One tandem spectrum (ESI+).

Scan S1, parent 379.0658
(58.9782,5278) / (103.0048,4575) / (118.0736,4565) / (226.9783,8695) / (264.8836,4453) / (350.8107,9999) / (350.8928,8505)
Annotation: Reads as inorganic or metal-containing ion. Estimated probability 0.65. It comes off at 9.7 min. Collision energy 35.

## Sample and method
Acquired on: Q Exactive
Preparation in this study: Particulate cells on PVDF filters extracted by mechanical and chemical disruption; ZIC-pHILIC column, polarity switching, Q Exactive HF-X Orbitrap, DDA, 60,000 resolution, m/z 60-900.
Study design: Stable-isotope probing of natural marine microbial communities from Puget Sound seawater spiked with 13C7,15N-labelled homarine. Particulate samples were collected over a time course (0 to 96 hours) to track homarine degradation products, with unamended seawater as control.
Treatment: 13C7,15N-labelled homarine
Latitude and longitude as deposited: 48.15 N, 123.01 W
Dose: 90 nM
Setting: Puget Sound seawater, 8 m depth, summer
Time: 6 hours
Material: marine particulate matter on filter
Method: HILIC positive mode DDA
Project: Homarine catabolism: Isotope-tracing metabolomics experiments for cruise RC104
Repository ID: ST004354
